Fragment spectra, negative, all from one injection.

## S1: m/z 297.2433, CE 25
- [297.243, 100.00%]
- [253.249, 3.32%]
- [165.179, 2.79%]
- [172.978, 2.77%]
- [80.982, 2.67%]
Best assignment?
The ion is C18H33O3-. A better scan would help confirm this. RT 8.0 min.

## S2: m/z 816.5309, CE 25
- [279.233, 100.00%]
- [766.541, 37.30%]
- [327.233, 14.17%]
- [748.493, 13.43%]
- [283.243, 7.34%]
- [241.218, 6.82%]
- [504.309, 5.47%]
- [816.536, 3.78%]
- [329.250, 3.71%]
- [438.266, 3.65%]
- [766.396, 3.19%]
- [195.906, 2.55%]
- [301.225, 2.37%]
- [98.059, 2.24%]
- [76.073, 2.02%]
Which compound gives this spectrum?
A weak lead: PC 36:4, C44H80NO8P, [M+Cl]-. Confidence 0.58. RT 8.0 min.
Peak assignments: m/z 241.218 C15H29O2-; m/z 279.233 C18H31O2-; m/z 283.243 C21H31-; m/z 327.233 C22H31O2-; m/z 816.536 C44H80ClNO8P- precursor

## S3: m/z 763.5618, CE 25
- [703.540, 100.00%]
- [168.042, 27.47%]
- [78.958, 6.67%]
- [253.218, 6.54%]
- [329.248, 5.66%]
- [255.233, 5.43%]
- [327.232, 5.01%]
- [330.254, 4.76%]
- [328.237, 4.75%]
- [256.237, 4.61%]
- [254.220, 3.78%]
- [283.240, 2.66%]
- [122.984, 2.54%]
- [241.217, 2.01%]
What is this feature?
Likely formula C39H79N2O7P ([M+HCOO]-, ion C40H80N2O9P-). A better scan would help confirm this. Confidence 0.84. RT 8.0 min.
Peak assignments: m/z 168.042 C4H11NO4P-; m/z 253.218 C16H29O2-; m/z 255.233 C16H31O2-; m/z 327.232 C22H31O2-; m/z 329.248 C22H33O2-; m/z 703.540 C38H76N2O7P- (loss of C2H4O2)

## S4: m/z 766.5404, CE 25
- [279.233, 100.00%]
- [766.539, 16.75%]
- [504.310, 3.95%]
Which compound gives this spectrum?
Likely formula C43H78NO8P ([M-H]-, ion C43H77NO8P-). Class: Glycerophospholipids. Confidence 0.99. RT 8.0 min.
Peak assignments: m/z 279.233 C18H31O2-; m/z 766.539 C43H77NO8P- precursor
Structure candidates, most likely first: CCCCCC=CCC=CCCCCCCCC(=O)OCC(COP(=O)(O)OCCN(C)C)OC(=O)CCCCCCCC=CCC=CCCCCC as [M-H]-: 0.20; CCCCCC=CCC=CCCCCCCCC(=O)OCC(OC(=O)CCCCCCCC=CCC=CCCCCC)OP(=O)(O)OCC[N+](C)(C)C as [M-H]-: 0.04; something else: 0.76

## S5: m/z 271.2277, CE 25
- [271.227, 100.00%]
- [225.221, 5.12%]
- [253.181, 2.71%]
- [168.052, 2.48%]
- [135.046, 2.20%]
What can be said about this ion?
The ion is C16H31O3-. RT 8.2 min.

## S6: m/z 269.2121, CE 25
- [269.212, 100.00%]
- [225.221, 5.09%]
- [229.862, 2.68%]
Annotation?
The ion is C16H29O3-. A better scan would help confirm this. RT 8.2 min.

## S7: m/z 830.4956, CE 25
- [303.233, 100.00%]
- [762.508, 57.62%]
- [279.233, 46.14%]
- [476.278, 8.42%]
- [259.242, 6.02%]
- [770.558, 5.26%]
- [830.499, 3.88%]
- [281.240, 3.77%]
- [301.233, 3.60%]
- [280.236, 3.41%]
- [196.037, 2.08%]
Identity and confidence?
Probably PS 38:5, C44H76NO10P, as [M+Na-2H]-. Another ion of the same compound would help confirm this. Confidence 0.87. RT 8.1 min.
Peak assignments: m/z 259.242 C19H31-; m/z 279.233 C18H31O2-; m/z 303.233 C20H31O2-; m/z 762.508 C43H73NO8P- (loss of CHNaO2); m/z 830.499 C44H74NNaO10P- precursor

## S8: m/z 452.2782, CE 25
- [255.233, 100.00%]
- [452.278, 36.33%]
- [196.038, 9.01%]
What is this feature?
Probably LPE 16:0, C21H44NO7P, as [M-H]-. Confidence 0.77. RT 8.4 min.
Peak assignments: m/z 196.038 C5H11NO5P-; m/z 255.233 C16H31O2-; m/z 452.278 C21H43NO7P- precursor

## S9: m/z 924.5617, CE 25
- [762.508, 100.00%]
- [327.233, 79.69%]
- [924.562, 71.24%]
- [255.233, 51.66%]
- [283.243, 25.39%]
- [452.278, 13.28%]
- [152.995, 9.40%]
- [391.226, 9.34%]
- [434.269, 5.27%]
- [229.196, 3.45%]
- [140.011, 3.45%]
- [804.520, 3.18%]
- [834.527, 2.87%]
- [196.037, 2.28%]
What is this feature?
[M-H]- of C49H84NO13P; a weak lead is CCC=CCC=CCC=CCC=CCC=CCC=CCCC(=O)OC(COC(=O)CCCCCCCCCCCCCCC)COP(=O)(O)OCCNCC1(O)OCC(O)C(O)C1O or something close to it. Confidence 0.64. RT 8.3 min.
Peak assignments: m/z 152.995 C3H6O5P-; m/z 255.233 C16H31O2-; m/z 283.243 C21H31-; m/z 327.233 C22H31O2-; m/z 391.226 C26H31O3-; m/z 434.269 C28H36NO3-; m/z 452.278 C21H43NO7P-; m/z 762.508 C43H73NO8P-; m/z 924.562 C49H83NO13P- precursor
Structure candidates for C49H84NO13P [M-H]-, most likely first: CCC=CCC=CCC=CCC=CCC=CCC=CCCC(=O)OC(COC(=O)CCCCCCCCCCCCCCC)COP(=O)(O)OCCNCC1(O)OCC(O)C(O)C1O: 0.64; CCC=CCC=CCC=CCC=CCC=CCC=CCCC(=O)OC(COC1OC(COC(=O)CCCCCCCCCCCCCCC)C(O)C(O)C1O)COP(=O)(O)OCCN (in silico): 0.03; something else: 0.33

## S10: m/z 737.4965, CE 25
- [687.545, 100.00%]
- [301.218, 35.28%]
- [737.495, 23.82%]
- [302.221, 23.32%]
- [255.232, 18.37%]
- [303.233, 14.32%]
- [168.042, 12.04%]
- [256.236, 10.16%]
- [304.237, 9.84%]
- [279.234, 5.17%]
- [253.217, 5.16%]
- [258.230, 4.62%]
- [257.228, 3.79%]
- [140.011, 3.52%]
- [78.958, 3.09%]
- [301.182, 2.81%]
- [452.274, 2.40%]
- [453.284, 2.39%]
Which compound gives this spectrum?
The ion is C41H71NO8P-. What was isolated is the M+1 isotope of that ion. RT 8.4 min.

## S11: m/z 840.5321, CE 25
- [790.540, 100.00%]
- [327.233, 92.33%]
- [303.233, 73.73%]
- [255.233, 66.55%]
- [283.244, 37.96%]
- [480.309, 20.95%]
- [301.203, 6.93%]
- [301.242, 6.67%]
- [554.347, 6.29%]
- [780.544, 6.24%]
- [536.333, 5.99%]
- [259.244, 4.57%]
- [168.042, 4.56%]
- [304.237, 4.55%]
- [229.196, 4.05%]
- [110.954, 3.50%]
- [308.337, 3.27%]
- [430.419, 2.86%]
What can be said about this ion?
Ion formula probably C46H80ClNO8P-. Confidence 0.65. RT 8.3 min.
Peak assignments: m/z 229.196 C17H25-; m/z 255.233 C16H31O2-; m/z 283.244 C21H31-; m/z 303.233 C20H31O2-; m/z 327.233 C22H31O2-

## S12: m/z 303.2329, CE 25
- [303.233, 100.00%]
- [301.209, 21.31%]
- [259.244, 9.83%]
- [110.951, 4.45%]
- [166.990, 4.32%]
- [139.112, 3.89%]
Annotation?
Ion formula probably C20H31O2-. Possibly formed in the source. RT 8.2 min.

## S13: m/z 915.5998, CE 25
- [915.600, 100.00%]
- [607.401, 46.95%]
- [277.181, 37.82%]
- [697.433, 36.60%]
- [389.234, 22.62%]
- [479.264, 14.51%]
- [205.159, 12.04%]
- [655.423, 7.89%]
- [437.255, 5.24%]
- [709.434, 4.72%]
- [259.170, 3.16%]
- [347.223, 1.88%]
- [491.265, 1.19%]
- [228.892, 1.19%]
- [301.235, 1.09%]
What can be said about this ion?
[M-H]- of C56H84O10; a weak lead is CC(C)(C)c1cc(CCC(=O)OCC(CO)(COC(=O)CCc2cc(C(C)(C)C)c(O)c(C(C)(C)C)c2)COC(=O)CCc2cc(C(C)(C)C)c(O)c(C(C)(C)C)c2)cc(C(C)(C)C)c1O or something close to it. Class: Benzene and substituted derivatives. Confidence 0.53. RT 8.1 min.
Peak assignments: m/z 205.159 C14H21O-; m/z 259.170 C17H23O2-; m/z 277.181 C17H25O3-; m/z 389.234 C23H33O5-; m/z 437.255 C24H37O7-; m/z 479.264 C26H39O8-; m/z 607.401 C38H55O6-; m/z 655.423 C39H59O8-; m/z 697.433 C41H61O9-; m/z 915.600 C56H83O10- precursor
Structure candidates for C56H84O10 [M-H]-, most likely first: CC(C)(C)c1cc(CCC(=O)OCC(CO)(COC(=O)CCc2cc(C(C)(C)C)c(O)c(C(C)(C)C)c2)COC(=O)CCc2cc(C(C)(C)C)c(O)c(C(C)(C)C)c2)cc(C(C)(C)C)c1O: 0.37; something else: 0.63

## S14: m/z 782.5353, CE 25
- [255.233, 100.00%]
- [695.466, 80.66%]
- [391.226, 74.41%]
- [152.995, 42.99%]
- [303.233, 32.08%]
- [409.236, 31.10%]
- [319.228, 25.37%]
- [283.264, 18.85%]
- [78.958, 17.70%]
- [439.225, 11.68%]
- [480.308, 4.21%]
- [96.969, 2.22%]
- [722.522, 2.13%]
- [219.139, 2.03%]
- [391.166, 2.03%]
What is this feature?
Likely formula C43H78NO9P ([M-H]-, ion C43H77NO9P-). Class: Glycerophospholipids. Confidence 0.74. The spectrum may be mixed. RT 7.9 min.
Peak assignments: m/z 152.995 C3H6O5P-; m/z 255.233 C16H31O2-; m/z 283.264 C18H35O2-; m/z 303.233 C20H31O2-; m/z 319.228 C20H31O3-; m/z 391.226 C19H36O6P-; m/z 409.236 C19H38O7P-; m/z 439.225 C23H36O6P-; m/z 480.308 C23H47NO7P-; m/z 695.466 C39H68O8P- (loss of C4H9NO)

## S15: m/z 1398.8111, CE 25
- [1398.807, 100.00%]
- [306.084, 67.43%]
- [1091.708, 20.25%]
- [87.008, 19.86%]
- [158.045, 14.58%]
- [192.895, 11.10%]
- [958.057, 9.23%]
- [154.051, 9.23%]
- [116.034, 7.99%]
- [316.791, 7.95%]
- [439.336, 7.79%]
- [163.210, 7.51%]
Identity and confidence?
Likely formula C67H121N3O27 ([M-H]-, ion C67H120N3O27-). Class: Sphingolipids. A better scan would help confirm this. Confidence 0.89. RT 8.2 min.
Peak assignments: m/z 154.051 C7H8NO3-; m/z 306.084 C11H16NO9-; m/z 439.336 C33H43-; m/z 1398.807 C67H120N3O27- precursor
Structure candidates for C67H121N3O27 [M-H]-, most likely first: CCCCCCCCCCCCCC=CC(O)C(COC1OC(CO)C(OC2OC(CO)C(OC3OC(CO)C(O)C(O)C3NC(C)=O)C(OC3(C(=O)O)CC(O)C(NC(=O)CO)C(C(O)C(O)CO)O3)C2O)C(O)C1O)NC(=O)CCCCCCCCCCCCCCCCC: 0.40; GM2 t18:0/18:1, CCCCCCCCC=CCCCCCCCC(=O)NC(COC1OC(CO)C(OC2OC(CO)C(OC3OC(CO)C(O)C(O)C3NC(C)=O)C(OC3(C(=O)O)CC(O)C(NC(C)=O)C(C(O)C(O)CO)O3)C2O)C(O)C1O)C(O)C(O)CCCCCCCCCCCCCC: 0.03; something else: 0.57

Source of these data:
Sample origin: Mus musculus
Instrument: Thermo Q Exactive Plus Orbitrap
This injection: treatment: 24 h fasting then N-acetylcysteine; genotype: wild type; material: liver; method: negative mode, reversed phase C18; time: 3 h NAC; chromatography: Reversed phase; ACQUITY UPLC CSH C18 (100 x 2.1mm,1.7um)
Project: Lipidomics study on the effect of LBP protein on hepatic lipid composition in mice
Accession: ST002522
